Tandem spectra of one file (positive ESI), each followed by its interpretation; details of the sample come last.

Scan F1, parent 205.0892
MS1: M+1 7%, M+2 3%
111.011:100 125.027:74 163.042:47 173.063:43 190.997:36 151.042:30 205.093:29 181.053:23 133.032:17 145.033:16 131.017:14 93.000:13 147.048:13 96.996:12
Precursor loses CH4O to 173.063, C3H6 to 163.042. Formula candidates: C9H17O3S+ 0.87. If C9H17O3S+: fragments: 173.063 C8H13O2S+, 163.042 C6H11O3S+, 151.042 C5H11O3S+, 147.048 C6H11O2S+, 145.033 C6H9O2S+, 133.032 C5H9O2S+, 131.017 C5H7O2S+, 125.027 C3H9O3S+, 111.011 C2H7O3S+, 96.996 CH5O3S+, 93.000 C2H5O2S+. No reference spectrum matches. It comes off at 233 s. Collision energy 32.

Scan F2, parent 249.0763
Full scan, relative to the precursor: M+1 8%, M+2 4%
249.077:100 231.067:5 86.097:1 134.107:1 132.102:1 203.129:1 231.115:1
Precursor loses H2O to 231.067. By mass alone: 132.102 C6H14NO2+, 86.097 C5H12N+. Commonly read as 86.097 (leucine or isoleucine immonium), though other structures fit. No formula scored well. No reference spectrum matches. It comes off at 235 s. Collision energy 32.

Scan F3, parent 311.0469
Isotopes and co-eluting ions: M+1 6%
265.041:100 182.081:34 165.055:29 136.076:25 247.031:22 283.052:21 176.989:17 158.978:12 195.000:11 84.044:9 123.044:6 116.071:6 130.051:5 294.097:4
Precursor loses CO to 283.052, CH2O2 to 265.041, CH2O2 + H2O to 247.031. By mass alone: 116.071 C5H10NO2+, 84.044 C4H6NO+. No formula scored well. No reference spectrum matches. It comes off at 233 s. Collision energy 32.

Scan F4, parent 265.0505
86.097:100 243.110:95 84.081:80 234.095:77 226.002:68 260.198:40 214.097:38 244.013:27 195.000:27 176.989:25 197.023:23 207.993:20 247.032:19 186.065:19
By mass alone: 86.097 C5H12N+, 84.081 C5H10N+. Commonly read as 86.097 (leucine or isoleucine immonium), 84.081 (lysine or pipecolate immonium), though other structures fit. No formula scored well. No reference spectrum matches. The spectrum may be mixed. It comes off at 234 s. Collision energy 32.

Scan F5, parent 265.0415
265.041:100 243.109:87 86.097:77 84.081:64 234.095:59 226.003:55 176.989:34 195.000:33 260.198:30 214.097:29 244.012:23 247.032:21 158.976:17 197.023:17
No formula scored well. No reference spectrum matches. The spectrum may be mixed. It comes off at 234 s. Collision energy 32.

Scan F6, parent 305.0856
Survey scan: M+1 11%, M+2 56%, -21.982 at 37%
305.086:100[C11H14N4NaO5+ precursor] 120.081:19[C8H10N+] 110.071:12[C5H8N3+] 70.065:7[C4H8N+] 103.054:3[C8H7+] 136.076:3[C8H10NO+] 235.121:3 84.044:2[C4H6NO+] 218.869:2 121.084:2 86.096:2[C5H12N+] 82.065:1[C5H8N+] 113.021:1[C3H6NaO3+] 182.083:1
Likely formula C11H14N4O5 ([M+Na]+, ion C11H14N4NaO5+). Another ion of the same compound would help confirm this. Estimated probability 0.86. It comes off at 233 s. Collision energy 32.

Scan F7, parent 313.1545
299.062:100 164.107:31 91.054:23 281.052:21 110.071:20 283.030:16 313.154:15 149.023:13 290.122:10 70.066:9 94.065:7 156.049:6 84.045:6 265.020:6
By mass alone: 164.107 C10H14NO+, 110.071 C5H8N3+, 94.065 C6H8N+, 91.054 C7H7+, 84.045 C4H6NO+, 70.066 C4H8N+. Commonly read as 110.071 (histidine immonium), 91.054 (benzyl or tropylium), though other structures fit. No formula scored well. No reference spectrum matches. The spectrum may be mixed. It comes off at 237 s. Collision energy 32.

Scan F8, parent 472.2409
129.102:100[C6H13N2O+] 84.081:68[C5H10N+] 187.144:58[C9H19N2O2+] 70.065:50[C4H8N+] 240.134:24[C11H18N3O3+] 110.072:21[C5H8N3+] 341.183:20[C15H25N4O5+] 101.071:18[C4H9N2O+] 86.097:18[C5H12N+] 84.045:17[C4H6NO+] 203.102:17[C8H15N2O4+] 74.060:13[C3H8NO+] 188.147:12 400.186:12
Likely formula C20H33N5O8 ([M+H]+, ion C20H34N5O8+). This scan alone may not settle the call. Estimated probability 0.76. It comes off at 234 s. Collision energy 32.
Ranked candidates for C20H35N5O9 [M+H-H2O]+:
CC(C)C(NC(=O)C(CC(=O)O)NC(=O)C(CCCCN)NC(=O)C(N)CCC(=O)O)C(=O)O (in silico) 0.12
something else 0.88

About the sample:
Source: Homo sapiens
MS platform: Thermo Q Exactive HF-X Orbitrap
Birth outcome: Live birth
Material: seminal plasma
Clinical group: low semen quality
Run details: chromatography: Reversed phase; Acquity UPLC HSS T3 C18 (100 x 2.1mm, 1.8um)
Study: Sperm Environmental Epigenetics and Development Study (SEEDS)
